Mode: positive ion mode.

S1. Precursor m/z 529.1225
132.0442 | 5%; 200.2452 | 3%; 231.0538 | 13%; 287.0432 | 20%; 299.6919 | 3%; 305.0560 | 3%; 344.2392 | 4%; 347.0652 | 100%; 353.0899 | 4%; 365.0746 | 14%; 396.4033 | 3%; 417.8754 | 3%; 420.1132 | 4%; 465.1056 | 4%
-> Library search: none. Formula candidates: C26H22N2NaO9+ (58% of fragment height). Small ions: 132.0442 C8H6NO+. CE 20.

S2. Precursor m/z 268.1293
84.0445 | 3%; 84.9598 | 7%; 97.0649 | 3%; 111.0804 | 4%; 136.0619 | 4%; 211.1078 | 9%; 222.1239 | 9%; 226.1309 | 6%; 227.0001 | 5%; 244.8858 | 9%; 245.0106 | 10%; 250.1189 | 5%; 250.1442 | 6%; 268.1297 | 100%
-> Ion formula C12H18N3O4+; adduct and structure open. Another ion of the same compound would help confirm this. CE 20.

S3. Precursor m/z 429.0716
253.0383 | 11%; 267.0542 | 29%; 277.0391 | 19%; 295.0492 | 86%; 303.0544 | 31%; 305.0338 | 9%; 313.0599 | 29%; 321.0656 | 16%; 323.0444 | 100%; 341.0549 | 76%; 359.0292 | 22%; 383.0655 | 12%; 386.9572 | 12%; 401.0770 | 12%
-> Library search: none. Formula candidates: C15H17N4O9S+ (93% of fragment height). Top candidate: [M+H]+ of C15H16N4O9S. Precursor loses CO to 401.0770, CH2O2 to 383.0655, C6H8O6 to 253.0383. CE 20.

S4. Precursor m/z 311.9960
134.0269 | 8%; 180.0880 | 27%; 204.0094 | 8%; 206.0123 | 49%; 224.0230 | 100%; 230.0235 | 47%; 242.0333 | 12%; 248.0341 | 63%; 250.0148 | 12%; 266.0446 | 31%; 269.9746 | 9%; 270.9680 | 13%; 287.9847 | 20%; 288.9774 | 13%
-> Probably not a sample metabolite as such: calcium adduct ion, CaC14H9N2O2Cl+. Confidence 0.54. CE 20.

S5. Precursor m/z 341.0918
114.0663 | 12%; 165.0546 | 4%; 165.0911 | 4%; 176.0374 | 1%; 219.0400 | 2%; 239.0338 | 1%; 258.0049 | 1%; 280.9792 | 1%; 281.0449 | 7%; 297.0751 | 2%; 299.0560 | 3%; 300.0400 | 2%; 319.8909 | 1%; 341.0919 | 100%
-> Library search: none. Formula: undetermined. Small ions: 114.0663 C4H8N3O+. CE 10.

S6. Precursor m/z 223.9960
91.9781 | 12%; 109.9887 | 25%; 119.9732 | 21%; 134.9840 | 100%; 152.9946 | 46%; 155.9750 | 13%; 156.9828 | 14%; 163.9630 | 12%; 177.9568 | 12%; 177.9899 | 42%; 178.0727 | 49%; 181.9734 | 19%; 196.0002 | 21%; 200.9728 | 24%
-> Reads as inorganic or metal-containing ion. Confidence 0.80. CE 20.

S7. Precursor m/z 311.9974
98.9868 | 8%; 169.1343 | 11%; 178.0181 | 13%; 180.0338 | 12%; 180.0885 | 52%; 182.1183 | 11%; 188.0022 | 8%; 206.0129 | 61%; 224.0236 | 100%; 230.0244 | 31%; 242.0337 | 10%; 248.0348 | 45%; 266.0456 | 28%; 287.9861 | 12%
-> Probably not a sample metabolite as such: calcium adduct ion, CaC14H9N2O2Cl+. Confidence 0.54. CE 25.

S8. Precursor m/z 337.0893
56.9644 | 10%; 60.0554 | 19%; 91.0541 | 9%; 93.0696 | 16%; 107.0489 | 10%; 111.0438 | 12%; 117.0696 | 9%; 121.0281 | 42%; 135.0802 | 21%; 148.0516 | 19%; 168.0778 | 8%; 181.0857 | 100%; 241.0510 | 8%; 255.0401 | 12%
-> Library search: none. Formula: undetermined. Small ions: 135.0802 C9H11O+, 111.0438 C6H7O2+, 107.0489 C7H7O+, 93.0696 C7H9+, 91.0541 C7H7+. CE 50.

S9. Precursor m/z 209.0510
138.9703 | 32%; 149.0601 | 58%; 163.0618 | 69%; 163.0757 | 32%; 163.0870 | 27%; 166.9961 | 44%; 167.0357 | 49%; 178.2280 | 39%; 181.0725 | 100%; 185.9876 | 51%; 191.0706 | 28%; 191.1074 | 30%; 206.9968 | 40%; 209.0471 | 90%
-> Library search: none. Formula: undetermined. CE 20.

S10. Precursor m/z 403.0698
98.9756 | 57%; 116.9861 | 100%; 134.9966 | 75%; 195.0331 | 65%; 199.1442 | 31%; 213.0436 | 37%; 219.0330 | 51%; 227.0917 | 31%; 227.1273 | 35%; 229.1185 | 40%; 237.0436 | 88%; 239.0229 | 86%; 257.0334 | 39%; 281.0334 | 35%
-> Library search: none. Formula: undetermined. CE 20.

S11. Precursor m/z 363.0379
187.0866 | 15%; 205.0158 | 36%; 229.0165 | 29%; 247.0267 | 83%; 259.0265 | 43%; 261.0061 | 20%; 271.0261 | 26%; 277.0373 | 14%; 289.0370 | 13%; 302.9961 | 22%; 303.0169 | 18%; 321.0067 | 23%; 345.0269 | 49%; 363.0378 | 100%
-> Tentative composition C16H12ClN2O6+. Confidence 0.57. CE 15.

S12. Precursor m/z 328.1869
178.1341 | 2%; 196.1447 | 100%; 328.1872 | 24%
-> C15H26N3O5+; most likely C15H25N3O5 as [M+H]+. No structure assigned. Confidence 0.80. CE 20.

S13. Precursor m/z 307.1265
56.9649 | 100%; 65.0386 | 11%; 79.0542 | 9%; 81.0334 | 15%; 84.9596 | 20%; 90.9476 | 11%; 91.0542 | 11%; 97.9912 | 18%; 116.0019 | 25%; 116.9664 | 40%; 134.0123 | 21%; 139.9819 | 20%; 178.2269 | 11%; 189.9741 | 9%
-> Tentative composition C13H20N2NaO5+. This scan alone may not settle the call. Some main peaks are unassigned, so the spectrum may be mixed. CE 80.

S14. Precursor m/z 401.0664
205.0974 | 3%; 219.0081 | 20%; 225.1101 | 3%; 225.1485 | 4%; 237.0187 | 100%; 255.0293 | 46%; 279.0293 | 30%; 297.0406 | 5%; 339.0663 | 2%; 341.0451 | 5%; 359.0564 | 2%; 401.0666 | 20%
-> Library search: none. Formula: undetermined. CE 15.

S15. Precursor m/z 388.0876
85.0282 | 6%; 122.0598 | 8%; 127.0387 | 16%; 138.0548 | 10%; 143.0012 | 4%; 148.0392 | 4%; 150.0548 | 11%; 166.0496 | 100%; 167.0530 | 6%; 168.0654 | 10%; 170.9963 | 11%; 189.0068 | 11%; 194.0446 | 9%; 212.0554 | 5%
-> Peaks explained: 168.0654 C8H10NO3+, 166.0496 C8H8NO3+, 150.0548 C8H8NO2+, 127.0387 C6H7O3+. C15H18NO11+; most likely C15H17NO11 as [M+H]+. No structure assigned. Confidence 0.81. CE 50.

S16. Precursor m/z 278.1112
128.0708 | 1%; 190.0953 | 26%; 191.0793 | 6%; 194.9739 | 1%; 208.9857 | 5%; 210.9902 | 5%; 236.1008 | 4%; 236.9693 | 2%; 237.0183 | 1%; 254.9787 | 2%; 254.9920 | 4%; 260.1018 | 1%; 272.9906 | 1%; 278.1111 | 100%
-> Tentative composition C11H17N3NaO4+. Confidence 0.55. CE 20.

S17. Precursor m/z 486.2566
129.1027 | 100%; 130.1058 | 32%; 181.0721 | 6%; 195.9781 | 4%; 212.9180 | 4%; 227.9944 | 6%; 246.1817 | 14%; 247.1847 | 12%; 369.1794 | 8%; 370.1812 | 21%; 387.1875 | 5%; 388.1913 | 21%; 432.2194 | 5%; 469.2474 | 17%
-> Peaks explained: 387.1875 C16H27N4O7+, 246.1817 C11H24N3O3+, 181.0721 C7H9N4O2+, 129.1027 C6H13N2O+. Tentative composition C21H36N5O8+. Confidence 0.57. CE 20.

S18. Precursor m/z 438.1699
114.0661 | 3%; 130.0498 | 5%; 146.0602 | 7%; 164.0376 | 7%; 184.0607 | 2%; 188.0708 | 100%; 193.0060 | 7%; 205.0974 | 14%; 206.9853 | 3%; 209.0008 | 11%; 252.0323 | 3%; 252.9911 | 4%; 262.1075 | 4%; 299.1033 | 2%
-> C20H28N3O6S+; most likely C20H27N3O6S as [M+H]+. No structure assigned. Confidence 0.77. CE 30.

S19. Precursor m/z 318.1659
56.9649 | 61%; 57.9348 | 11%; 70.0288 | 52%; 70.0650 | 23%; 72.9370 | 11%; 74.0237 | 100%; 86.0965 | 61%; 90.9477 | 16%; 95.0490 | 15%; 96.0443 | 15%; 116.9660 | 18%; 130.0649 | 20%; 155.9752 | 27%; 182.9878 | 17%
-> C13H24N3O6+; most likely C13H23N3O6 as [M+H]+. No structure assigned. This scan alone may not settle the call. Confidence 0.90. CE 80.

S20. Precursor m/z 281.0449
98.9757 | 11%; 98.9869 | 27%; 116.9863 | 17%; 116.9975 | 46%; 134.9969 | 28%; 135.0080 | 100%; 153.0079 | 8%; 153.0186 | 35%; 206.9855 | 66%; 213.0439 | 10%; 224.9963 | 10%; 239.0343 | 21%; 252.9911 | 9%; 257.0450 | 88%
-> Tentative composition C16H9O5+. CE 25.

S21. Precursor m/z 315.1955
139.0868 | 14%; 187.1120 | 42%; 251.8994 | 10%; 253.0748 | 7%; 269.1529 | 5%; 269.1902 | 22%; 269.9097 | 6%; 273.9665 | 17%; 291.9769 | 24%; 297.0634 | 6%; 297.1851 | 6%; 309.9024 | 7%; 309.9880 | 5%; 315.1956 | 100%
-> Assigned ions: 297.1851 C20H25O2+, 269.1902 C19H25O+, 187.1120 C13H15O+. [M+H]+ of C20H26O3; a weak lead is CC(C)c1ccc2c(c1)C(=O)CC1C(C)(C(=O)O)CCCC21C or something close to it. CE 20.

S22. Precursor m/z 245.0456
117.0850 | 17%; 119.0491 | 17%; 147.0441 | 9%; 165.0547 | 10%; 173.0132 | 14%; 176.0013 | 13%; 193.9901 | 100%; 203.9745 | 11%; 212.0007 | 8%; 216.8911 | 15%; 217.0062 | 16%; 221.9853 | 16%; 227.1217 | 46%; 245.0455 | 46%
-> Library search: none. Formula: undetermined. CE 25.

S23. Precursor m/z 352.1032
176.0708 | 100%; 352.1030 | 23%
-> Tentative composition C16H18NO8+. Confidence 0.66. CE 15.

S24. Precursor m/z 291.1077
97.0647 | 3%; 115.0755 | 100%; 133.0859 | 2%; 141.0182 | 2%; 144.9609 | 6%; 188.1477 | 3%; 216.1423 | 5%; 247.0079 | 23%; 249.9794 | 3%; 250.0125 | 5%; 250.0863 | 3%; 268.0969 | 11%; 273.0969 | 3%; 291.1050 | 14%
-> C12H19O8+; most likely C12H18O8 as [M+H]+. No structure assigned. Confidence 0.82. CE 10.

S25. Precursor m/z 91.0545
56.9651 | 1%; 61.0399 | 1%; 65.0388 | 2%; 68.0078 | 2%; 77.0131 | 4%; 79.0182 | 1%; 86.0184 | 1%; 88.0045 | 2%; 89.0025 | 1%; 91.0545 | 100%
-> Ion formula C7H7+; adduct and structure open. This scan alone may not settle the call. CE 10.

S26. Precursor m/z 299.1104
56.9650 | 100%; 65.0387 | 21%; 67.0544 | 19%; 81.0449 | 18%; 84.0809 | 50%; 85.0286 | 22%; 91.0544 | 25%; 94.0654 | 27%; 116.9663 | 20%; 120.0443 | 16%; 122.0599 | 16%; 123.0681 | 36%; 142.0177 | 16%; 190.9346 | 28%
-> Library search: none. Formula: undetermined. Small ions: 94.0654 C6H8N+, 91.0544 C7H7+, 85.0286 C4H5O2+, 84.0809 C5H10N+, 65.0387 C5H5+. Possible markers: 91.0544 (benzyl or tropylium), 84.0809 (lysine or pipecolate immonium). CE 80.

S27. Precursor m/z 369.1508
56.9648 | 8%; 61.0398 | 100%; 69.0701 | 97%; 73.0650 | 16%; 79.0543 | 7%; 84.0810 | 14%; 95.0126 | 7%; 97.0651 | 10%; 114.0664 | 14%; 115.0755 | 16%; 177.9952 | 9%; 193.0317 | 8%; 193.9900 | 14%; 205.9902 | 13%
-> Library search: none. Formula: undetermined. Small ions: 115.0755 C6H11O2+, 114.0664 C4H8N3O+, 84.0810 C5H10N+, 73.0650 C4H9O+, 69.0701 C5H9+. CE 60.

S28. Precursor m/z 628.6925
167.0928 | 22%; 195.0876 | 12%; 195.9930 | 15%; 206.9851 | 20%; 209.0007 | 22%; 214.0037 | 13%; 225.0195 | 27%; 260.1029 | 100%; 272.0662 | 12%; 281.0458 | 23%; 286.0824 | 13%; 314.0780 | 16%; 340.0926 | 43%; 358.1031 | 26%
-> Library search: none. Formula: undetermined. Small ions: 167.0928 C7H11N4O+. CE 60.

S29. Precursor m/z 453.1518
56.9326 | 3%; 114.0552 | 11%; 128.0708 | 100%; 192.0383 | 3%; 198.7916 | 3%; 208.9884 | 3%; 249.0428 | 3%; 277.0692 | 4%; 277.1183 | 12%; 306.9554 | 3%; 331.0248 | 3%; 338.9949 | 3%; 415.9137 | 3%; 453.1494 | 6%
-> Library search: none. Formula: undetermined. Small ions: 128.0708 C6H10NO2+, 114.0552 C5H8NO2+. CE 20.

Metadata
Organism listed for the study: Homo sapiens
Project: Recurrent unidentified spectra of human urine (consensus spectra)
